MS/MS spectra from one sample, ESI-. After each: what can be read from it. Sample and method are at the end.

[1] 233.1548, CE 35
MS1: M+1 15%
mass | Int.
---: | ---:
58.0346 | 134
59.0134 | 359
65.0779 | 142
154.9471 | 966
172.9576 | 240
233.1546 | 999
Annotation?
Ion formula probably C15H21O2-. A better scan would help confirm this. Much of the strong signal is not assigned to this ion. RT = 17.3 min

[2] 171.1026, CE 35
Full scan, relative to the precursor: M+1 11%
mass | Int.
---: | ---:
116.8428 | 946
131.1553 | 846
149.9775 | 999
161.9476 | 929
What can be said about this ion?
Ion formula probably C9H15O3-. Much of the strong signal is not assigned to this ion. RT = 17.3 min

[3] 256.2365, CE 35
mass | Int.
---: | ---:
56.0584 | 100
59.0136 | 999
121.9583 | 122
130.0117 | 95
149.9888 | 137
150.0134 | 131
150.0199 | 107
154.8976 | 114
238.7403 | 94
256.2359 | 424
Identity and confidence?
Composition C16H31O2-; not identified further. What was isolated is the M+1 isotope of that ion. Estimated probability 0.98. RT = 17.4 min

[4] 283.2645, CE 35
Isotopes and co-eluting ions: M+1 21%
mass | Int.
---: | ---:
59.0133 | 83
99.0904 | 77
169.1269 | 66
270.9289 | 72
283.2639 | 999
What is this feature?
Ion C18H35O2-, likely [M-H]- of C18H36O2; structure open. RT = 17.4 min

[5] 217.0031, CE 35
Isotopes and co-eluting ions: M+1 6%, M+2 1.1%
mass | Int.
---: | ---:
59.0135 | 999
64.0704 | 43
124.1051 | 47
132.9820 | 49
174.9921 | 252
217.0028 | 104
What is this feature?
Precursor loses C2H2O to 174.9921. Tentative formulas, best first: C4H11O6P2- 0.15. RT = 17.4 min

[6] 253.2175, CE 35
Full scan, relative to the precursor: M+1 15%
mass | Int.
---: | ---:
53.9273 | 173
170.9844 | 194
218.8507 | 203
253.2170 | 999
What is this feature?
Ion formula probably C16H29O2-. RT = 17.3 min

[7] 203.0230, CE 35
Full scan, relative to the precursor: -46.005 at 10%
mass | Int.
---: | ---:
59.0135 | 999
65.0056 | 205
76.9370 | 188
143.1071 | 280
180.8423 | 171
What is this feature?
Tentative formulas, best first: C4H11O7S- 0.10. RT = 17.3 min

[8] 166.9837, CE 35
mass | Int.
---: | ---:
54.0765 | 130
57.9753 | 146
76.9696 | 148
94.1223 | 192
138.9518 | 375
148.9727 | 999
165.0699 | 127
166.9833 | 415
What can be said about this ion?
Likely inorganic or metal-containing ion. A better scan would help confirm this. Estimated probability 0.78. RT = 17.4 min

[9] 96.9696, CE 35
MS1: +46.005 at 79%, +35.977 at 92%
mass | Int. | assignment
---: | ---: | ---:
51.9035 | 78 | 
60.9928 | 999 | CHO3- (HCl lost)
68.0637 | 91 | 
78.9587 | 838 | CClO2- (H2O lost)
Best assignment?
Ion CH2ClO3-, likely [M-H]- of CH3ClO3; structure open. A better scan would help confirm this. Estimated probability 0.78. RT = 17.4 min.
Structure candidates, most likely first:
chloromethanetriol, OC(O)(O)Cl as [M-H]- (0.28)
Carbonic acid, O=C(O)O as [M+Cl]- (0.09)
none of these (0.63)

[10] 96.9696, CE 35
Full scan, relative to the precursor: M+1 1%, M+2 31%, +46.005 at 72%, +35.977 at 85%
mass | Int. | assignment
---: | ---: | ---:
53.9046 | 94 | 
60.9928 | 999 | CHO3- (HCl lost)
71.9717 | 103 | 
73.0781 | 101 | 
78.9587 | 774 | CClO2- (H2O lost)
81.0621 | 97 | 
82.0149 | 83 | 
87.9000 | 94 | 
Best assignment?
Ion CH2ClO3-, likely [M-H]- of CH3ClO3; structure open. A better scan would help confirm this. Estimated probability 0.73. RT = 17.3 min.
Structure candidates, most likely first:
chloromethanetriol, OC(O)(O)Cl as [M-H]- (0.19)
Carbonic acid, O=C(O)O as [M+Cl]- (0.07)
none of these (0.74)

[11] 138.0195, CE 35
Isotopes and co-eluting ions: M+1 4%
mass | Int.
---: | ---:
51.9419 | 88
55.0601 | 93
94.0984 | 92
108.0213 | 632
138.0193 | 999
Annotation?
Ion C6H4NO3-, likely [M-H]- of C6H5NO3; structure open. RT = 17.4 min

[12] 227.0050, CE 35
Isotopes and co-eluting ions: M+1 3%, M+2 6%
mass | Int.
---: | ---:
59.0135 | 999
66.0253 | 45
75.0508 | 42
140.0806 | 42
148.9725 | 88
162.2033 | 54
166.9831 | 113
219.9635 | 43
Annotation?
Precursor loses C2H4O2 to 166.9831. Tentative formulas, best first: C6H11O5S2- 0.17. RT = 17.3 min

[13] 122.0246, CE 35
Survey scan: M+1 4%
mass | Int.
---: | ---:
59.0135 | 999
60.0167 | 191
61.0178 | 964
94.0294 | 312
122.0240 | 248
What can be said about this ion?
Ion C6H4NO2-, likely [M-H]- of C6H5NO2; structure open. RT = 17.3 min

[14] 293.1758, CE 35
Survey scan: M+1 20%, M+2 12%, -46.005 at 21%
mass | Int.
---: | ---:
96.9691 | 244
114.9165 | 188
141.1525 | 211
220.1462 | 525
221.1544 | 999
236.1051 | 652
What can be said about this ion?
Tentative formulas, best first: C17H25O4- 0.80. RT = 17.3 min

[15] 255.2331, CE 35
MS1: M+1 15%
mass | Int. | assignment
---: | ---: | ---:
59.0135 | 999 | C2H3O2- (C14H28 lost)
156.9904 | 58 | 
255.2326 | 738 | C16H31O2- precursor
Best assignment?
Ion C16H31O2-, likely [M-H]- of C16H32O2; structure open. Estimated probability 0.73. RT = 17.4 min.
Structure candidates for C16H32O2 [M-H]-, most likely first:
Tetradecyl acetate, CCCCCCCCCCCCCCOC(C)=O (0.25)
tetradecan-2-yl acetate, CCCCCCCCCCCCC(C)OC(C)=O (0.04)
tetradecan-6-yl acetate, CCCCCCCCC(CCCCC)OC(C)=O (0.03)
tetradecan-7-yl acetate, CCCCCCCC(CCCCCC)OC(C)=O (0.03)
none of these (0.65)

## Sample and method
Source: Vibrio cholerae
Mass spectrometer: Thermo Fusion Orbitrap
Method: hilic neg
Strain: N16961 background
Material: bacterial cells
Sample: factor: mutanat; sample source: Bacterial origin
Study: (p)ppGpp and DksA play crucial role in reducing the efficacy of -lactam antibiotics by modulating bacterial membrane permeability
